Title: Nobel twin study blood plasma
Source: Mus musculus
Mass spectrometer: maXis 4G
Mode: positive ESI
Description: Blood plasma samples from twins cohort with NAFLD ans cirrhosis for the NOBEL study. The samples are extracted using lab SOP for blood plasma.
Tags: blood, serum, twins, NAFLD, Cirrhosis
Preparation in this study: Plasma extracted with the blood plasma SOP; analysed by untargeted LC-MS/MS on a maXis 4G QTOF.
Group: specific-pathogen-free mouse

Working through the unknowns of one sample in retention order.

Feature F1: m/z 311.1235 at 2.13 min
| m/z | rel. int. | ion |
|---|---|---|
| 136.063 | 100 | C7H8N2O+• |
| 250.095 | 57 | C12H14N2O4+• |
| 311.126 | 23 | C14H19N2O6+ (precursor) |
| 182.083 | 20 |  |
| 165.058 | 17 | C12H7N+• |
| 123.045 | 10 | C7H7O2+ loss of C7H12N2O4 |
| 251.100 | 8 |  |
| 294.103 | 8 |  |
| 237.030 | 8 |  |
| 119.035 | 7 | C4H7O4+ loss of C10H12N2O2 |
| 177.007 | 7 |  |
| 207.018 | 6 |  |
| 221.921 | 6 |  |
| 137.063 | 6 |  |
| 196.031 | 6 |  |
| 128.988 | 6 |  |
| 138.088 | 6 |  |
| 191.006 | 6 |  |
| 211.009 | 6 |  |
| 131.005 | 5 |  |
| 239.044 | 5 |  |
| 84.047 | 5 |  |
| 209.032 | 5 |  |
| 271.273 | 5 |  |
| 204.864 | 5 |  |
| 239.027 | 5 |  |
| 252.960 | 5 |  |
| 136.097 | 5 | C5H14NO3+ loss of C9H5NO3 |
| 256.047 | 5 |  |
| 159.002 | 5 |  |
| 231.051 | 5 |  |
| 183.083 | 4 |  |
| 305.993 | 4 |  |
| 170.994 | 4 |  |
| 251.983 | 4 |  |
| 130.052 | 4 |  |
-> Tentatively Glutamyltyrosine, NC(CCC(=O)NC(Cc1ccc(O)cc1)C(=O)O)C(=O)O or a related isomer (C14H18N2O6, [M+H]+). Class: Carboxylic acids and derivatives. A better scan would help confirm this. Confidence 0.69.
Structure candidates for C14H18N2O6 [M+H]+, most likely first: 40% Glutamyltyrosine, NC(CCC(=O)NC(Cc1ccc(O)cc1)C(=O)O)C(=O)O; 11% alpha-Glutamyl-Tyrosine, NC(CCC(=O)O)C(=O)NC(Cc1ccc(O)cc1)C(=O)O; 3% NC(CCC(=O)NC(Cc1cccc(O)c1)C(=O)O)C(=O)O (in silico); 46% other

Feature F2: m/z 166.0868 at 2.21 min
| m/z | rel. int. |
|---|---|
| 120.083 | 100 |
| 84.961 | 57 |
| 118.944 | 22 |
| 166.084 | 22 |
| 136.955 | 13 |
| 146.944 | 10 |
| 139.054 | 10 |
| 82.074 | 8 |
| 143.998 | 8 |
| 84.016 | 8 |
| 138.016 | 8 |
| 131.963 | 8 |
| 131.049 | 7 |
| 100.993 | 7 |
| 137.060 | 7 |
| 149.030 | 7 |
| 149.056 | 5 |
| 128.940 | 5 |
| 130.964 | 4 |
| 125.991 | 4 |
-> Tentative composition C9H12NO2+.

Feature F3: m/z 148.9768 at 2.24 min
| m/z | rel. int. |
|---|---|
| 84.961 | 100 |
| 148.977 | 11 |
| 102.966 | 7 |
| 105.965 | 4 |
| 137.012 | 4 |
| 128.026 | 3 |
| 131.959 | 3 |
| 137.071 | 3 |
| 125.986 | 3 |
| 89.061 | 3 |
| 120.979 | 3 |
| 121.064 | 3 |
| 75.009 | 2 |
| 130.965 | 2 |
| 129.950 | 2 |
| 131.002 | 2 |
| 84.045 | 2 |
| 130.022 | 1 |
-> Probably not a sample metabolite as such: iron adduct ion, FeC2H7NO3+. Confidence 0.96.

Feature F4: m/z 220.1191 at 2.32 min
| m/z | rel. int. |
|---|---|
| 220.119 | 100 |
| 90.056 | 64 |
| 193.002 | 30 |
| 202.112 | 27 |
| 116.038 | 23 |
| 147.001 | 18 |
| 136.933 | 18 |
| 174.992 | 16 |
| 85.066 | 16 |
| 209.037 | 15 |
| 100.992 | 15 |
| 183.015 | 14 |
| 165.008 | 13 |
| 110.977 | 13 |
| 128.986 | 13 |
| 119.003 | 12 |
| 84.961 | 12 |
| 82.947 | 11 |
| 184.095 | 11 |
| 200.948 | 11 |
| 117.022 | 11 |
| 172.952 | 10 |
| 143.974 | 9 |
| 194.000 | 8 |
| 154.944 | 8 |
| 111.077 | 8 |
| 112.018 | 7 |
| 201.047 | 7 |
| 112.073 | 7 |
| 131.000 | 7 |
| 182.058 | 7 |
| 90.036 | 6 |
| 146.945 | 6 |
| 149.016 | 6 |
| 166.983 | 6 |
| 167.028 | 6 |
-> Composition C9H18NO5+; not identified further. A better scan would help confirm this. Much of the strong signal is not assigned to this ion.

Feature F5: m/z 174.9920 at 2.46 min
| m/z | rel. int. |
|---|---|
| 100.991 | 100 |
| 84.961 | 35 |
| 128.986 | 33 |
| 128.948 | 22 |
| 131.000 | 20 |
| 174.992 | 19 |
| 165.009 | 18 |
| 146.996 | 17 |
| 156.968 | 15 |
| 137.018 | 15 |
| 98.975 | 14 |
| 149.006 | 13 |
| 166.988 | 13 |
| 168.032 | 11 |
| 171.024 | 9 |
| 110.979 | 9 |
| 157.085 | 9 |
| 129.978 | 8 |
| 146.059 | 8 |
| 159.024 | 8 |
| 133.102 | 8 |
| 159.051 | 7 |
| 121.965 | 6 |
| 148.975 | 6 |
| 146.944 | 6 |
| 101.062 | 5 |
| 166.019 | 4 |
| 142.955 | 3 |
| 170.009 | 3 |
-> Probably not a sample metabolite as such: calcium adduct ion, CaC4H7O5+. A better scan would help confirm this. Confidence 0.90.

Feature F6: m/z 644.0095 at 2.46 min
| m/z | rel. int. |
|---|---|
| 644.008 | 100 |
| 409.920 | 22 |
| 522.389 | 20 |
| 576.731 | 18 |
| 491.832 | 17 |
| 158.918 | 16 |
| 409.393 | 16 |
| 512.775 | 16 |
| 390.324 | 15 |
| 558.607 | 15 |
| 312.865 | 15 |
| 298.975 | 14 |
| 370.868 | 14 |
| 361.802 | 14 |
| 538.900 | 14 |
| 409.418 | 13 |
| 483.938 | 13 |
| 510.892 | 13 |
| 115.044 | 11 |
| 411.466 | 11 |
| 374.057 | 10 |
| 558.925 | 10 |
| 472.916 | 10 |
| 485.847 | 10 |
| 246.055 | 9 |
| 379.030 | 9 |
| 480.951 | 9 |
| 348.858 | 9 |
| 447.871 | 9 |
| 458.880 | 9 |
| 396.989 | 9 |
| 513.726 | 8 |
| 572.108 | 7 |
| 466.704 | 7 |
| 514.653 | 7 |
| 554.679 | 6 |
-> Reads as inorganic or metal-containing ion. Confidence 0.65.

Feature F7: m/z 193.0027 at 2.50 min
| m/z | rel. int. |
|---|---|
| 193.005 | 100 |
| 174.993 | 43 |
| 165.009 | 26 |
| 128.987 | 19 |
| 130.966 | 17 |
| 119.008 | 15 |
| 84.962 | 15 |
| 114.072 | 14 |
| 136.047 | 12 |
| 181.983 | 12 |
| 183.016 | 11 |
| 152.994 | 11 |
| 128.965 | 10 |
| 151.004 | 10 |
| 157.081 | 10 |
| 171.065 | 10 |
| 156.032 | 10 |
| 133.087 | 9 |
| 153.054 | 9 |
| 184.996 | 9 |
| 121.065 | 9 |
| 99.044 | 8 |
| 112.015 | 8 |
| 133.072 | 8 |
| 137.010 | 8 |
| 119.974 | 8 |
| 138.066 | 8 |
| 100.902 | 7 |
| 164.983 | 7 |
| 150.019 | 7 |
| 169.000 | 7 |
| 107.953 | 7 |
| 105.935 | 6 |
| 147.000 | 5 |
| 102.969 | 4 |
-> Mass differences fit H2O to 174.993, CO to 165.009, CH2O2 + H2O to 128.987. Formula: undetermined. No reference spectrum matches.

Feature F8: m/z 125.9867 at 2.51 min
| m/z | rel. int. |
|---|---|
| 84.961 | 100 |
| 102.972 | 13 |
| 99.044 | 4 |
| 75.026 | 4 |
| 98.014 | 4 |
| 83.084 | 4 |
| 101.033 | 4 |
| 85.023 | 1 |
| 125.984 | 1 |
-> Probably not a sample metabolite as such: magnesium adduct ion, MgC3H4NOS+. Confidence 0.61.

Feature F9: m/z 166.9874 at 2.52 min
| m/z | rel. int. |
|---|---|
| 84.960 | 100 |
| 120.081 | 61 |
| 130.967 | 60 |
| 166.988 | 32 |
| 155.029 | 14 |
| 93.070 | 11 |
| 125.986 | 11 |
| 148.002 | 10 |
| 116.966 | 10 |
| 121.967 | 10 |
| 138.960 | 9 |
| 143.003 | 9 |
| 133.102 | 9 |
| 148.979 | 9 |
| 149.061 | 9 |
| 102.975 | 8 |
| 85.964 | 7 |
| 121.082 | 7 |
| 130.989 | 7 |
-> Reads as inorganic or metal-containing ion. Confidence 0.80.

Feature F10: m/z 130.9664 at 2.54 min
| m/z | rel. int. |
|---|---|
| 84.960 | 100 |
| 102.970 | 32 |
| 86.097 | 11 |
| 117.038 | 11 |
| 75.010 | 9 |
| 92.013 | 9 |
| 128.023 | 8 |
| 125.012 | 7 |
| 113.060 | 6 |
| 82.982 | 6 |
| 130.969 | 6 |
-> Reads as inorganic or metal-containing ion. A better scan would help confirm this. Confidence 0.78.

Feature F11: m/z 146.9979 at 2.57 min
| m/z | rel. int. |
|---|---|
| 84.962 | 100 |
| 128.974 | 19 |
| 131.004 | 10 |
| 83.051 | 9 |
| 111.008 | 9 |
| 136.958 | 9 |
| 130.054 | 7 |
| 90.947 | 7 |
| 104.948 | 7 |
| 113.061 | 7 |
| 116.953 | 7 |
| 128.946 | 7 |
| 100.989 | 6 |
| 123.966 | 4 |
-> Reads as inorganic or metal-containing ion. Confidence 0.65.

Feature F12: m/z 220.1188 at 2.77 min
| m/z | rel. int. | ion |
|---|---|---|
| 220.118 | 100 | C9H18NO5+ (precursor) |
| 90.056 | 41 | C3H8NO2+ loss of C6H10O3 |
| 202.108 | 38 | C9H16NO4+ loss of H2O |
| 184.098 | 22 | C9H14NO3+ loss of 2 H2O |
| 98.024 | 12 | C4H4NO2+ loss of C5H14O3 |
| 193.002 | 9 |  |
| 174.992 | 8 |  |
| 91.057 | 6 |  |
| 116.033 | 5 |  |
| 103.077 | 5 | C5H11O2+ (*C(O)C(C)(C)CO) |
| 209.040 | 4 |  |
| 157.013 | 4 |  |
| 203.110 | 3 |  |
| 124.075 | 3 |  |
| 165.014 | 3 |  |
| 178.017 | 3 |  |
| 93.074 | 3 |  |
| 186.098 | 3 |  |
| 204.994 | 3 |  |
| 160.943 | 2 |  |
| 85.064 | 2 |  |
| 81.073 | 2 |  |
| 100.040 | 2 | C4H6NO2+ loss of C5H12O3 |
| 112.991 | 2 |  |
| 131.002 | 2 |  |
| 98.095 | 2 |  |
| 125.080 | 2 |  |
| 142.085 | 2 |  |
| 160.094 | 2 |  |
| 156.104 | 2 |  |
| 87.079 | 2 |  |
| 215.000 | 2 |  |
| 136.929 | 2 |  |
| 147.004 | 2 |  |
| 172.030 | 2 |  |
| 84.960 | 2 |  |
-> [M+H]+ of C9H17NO5, probably pantothenic acid, CC(C)(CO)C(O)C(=O)NCCC(=O)O. A better scan would help confirm this. Confidence 0.85.
Structure candidates for C9H17NO5 [M+H]+, most likely first: 85% pantothenic acid, CC(C)(CO)C(O)C(=O)NCCC(=O)O; 15% other

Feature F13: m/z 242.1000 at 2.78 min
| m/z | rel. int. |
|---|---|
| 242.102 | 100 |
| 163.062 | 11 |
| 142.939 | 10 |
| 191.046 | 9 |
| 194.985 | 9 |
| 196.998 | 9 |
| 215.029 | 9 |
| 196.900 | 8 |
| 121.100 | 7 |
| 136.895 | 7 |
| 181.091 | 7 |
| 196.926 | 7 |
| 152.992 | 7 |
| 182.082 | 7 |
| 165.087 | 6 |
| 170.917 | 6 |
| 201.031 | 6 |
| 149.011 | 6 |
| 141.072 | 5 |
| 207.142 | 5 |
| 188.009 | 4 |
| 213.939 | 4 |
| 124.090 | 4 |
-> Composition C9H17NNaO5+; not identified further. This ion alone may not settle the call.

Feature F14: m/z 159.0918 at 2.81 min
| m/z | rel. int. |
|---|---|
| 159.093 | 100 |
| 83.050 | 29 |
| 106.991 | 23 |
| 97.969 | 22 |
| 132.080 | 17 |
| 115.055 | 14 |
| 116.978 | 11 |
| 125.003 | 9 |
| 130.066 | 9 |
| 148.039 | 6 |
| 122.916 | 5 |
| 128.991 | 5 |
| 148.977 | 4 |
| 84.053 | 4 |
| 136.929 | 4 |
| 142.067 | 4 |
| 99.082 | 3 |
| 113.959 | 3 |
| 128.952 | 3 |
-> Likely formula C10H10N2 ([M+H]+, ion C10H11N2+).

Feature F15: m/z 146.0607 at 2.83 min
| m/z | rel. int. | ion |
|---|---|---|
| 118.066 | 100 | C8H8N+ loss of CO |
| 146.061 | 97 | C9H8NO+ (precursor) |
| 91.056 | 8 |  |
| 127.038 | 6 |  |
| 121.967 | 5 |  |
| 117.058 | 5 |  |
| 123.894 | 4 |  |
| 144.078 | 4 |  |
| 119.067 | 3 |  |
| 129.070 | 3 |  |
| 128.042 | 3 |  |
| 92.059 | 3 |  |
| 116.054 | 2 |  |
| 129.004 | 2 |  |
| 110.069 | 2 |  |
| 136.063 | 2 |  |
-> Tentative composition C9H8NO+. A better scan would help confirm this. Confidence 0.73.

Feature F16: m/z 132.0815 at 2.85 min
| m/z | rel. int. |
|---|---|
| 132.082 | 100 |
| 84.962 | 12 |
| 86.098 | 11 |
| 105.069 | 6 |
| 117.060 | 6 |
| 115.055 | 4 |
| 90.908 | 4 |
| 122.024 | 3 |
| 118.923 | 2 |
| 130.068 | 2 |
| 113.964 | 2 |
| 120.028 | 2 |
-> Mass differences fit NH3 to 115.055. Small ions: 115.055 C9H7+. Formula: undetermined. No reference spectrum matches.
